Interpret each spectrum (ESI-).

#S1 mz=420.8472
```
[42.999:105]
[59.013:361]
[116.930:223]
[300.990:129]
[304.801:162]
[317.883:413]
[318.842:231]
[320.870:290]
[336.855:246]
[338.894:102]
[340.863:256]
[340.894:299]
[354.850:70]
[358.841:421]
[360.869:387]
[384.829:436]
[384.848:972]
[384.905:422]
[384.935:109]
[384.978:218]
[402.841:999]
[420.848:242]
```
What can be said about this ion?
Neutral losses: 2 H2O to 384.829, SO3 to 340.894. Small ions: 59.013 C2H3O2-. Retention time: 9.9 min. Energy setting: 30.

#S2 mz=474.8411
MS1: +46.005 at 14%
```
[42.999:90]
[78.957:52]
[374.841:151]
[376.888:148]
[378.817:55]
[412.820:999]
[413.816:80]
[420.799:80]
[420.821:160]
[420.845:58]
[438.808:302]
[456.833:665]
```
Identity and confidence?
Reads as inorganic or metal-containing ion. A better scan would help confirm this. Retention time: 9.8 min. Energy setting: 30.

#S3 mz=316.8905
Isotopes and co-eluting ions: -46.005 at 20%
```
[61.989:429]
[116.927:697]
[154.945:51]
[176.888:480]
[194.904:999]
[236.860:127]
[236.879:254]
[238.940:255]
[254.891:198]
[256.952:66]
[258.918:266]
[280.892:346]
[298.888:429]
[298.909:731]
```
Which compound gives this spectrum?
Reads as inorganic or metal-containing ion. A better scan would help confirm this. Retention time: 9.8 min. Energy setting: 30.

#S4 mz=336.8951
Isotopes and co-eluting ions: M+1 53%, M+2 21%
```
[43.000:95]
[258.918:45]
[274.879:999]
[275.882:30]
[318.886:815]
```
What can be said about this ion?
Reads as inorganic or metal-containing ion. Retention time: 9.9 min. Energy setting: 30.

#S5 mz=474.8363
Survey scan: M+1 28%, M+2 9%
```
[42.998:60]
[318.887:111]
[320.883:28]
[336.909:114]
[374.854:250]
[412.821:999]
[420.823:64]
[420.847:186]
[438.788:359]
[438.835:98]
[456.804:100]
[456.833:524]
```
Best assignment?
Reads as inorganic or metal-containing ion. A better scan would help confirm this. Retention time: 9.8 min. Energy setting: 30.

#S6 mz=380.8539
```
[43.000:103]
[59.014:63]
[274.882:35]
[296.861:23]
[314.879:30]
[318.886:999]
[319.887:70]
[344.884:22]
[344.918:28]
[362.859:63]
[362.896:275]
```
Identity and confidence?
Reads as inorganic or metal-containing ion. The spectrum may be mixed. Retention time: 10.0 min. Energy setting: 30.

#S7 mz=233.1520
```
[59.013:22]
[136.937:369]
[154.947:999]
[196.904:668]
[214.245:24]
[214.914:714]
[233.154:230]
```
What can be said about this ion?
Reads as inorganic or metal-containing ion. The spectrum may be mixed. Retention time: 9.8 min. Energy setting: 30.

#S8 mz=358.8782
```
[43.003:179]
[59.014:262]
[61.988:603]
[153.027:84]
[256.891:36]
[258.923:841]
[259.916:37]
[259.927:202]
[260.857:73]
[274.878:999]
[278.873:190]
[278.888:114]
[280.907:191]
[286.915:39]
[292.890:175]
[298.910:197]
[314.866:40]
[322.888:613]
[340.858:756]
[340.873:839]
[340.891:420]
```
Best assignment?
Reads as inorganic or metal-containing ion. A better scan would help confirm this. Retention time: 9.8 min. Energy setting: 30.

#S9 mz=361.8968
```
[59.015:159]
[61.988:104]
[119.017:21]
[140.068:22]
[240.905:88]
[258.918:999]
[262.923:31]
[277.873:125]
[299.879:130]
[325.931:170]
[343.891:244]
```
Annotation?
Reads as inorganic or metal-containing ion. A better scan would help confirm this. Retention time: 9.9 min. Energy setting: 30.

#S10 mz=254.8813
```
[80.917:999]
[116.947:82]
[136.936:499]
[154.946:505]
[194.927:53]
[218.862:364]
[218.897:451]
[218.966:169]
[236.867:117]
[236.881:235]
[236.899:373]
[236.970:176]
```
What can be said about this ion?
Reads as inorganic or metal-containing ion. A better scan would help confirm this. The spectrum may be mixed. Retention time: 9.7 min. Energy setting: 30.

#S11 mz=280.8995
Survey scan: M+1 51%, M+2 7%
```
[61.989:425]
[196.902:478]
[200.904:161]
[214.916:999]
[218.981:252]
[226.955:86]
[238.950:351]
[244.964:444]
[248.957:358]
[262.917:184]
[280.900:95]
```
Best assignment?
Reads as inorganic or metal-containing ion. A better scan would help confirm this. Retention time: 9.9 min. Energy setting: 30.

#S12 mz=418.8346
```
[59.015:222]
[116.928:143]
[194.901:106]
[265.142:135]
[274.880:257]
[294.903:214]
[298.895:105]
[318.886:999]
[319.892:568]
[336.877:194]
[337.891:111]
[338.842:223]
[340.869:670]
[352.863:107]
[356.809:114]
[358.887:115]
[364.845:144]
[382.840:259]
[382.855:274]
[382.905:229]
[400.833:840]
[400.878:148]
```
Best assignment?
Small ions: 59.015 C2H3O2-. The spectrum may be mixed. Retention time: 9.9 min. Energy setting: 30.

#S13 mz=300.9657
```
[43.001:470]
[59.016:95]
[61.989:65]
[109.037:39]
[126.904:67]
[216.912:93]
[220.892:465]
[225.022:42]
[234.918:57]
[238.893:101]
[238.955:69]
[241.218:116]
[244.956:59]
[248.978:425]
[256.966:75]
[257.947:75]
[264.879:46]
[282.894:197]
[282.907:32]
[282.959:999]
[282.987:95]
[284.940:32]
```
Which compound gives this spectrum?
Reads as inorganic or metal-containing ion. Retention time: 9.9 min. Energy setting: 30.

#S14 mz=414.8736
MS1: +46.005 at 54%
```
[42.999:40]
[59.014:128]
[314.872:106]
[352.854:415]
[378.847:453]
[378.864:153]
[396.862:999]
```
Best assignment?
Reads as inorganic or metal-containing ion. Retention time: 9.8 min. Energy setting: 30.

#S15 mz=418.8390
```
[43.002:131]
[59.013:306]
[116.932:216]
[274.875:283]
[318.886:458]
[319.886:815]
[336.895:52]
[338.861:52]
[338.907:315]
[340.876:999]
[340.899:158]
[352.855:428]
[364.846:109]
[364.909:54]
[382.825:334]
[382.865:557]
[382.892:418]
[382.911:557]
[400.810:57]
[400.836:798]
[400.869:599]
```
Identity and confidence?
Neutral losses: HCl to 382.865. Small ions: 59.013 C2H3O2-. Retention time: 10.0 min. Energy setting: 30.

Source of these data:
MS platform: ABI Sciex 6600 TripleTOF
Preparation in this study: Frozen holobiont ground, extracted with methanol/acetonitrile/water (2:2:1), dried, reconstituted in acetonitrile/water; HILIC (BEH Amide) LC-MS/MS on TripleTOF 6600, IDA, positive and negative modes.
Run details: run type: pooled QC; method: HILIC, negative mode; chromatography: HILIC; ACQUITY UPLC BEH Amide (100 x 2.1mm,1.7um); material: Holobiont; sample source: holobiont
Project: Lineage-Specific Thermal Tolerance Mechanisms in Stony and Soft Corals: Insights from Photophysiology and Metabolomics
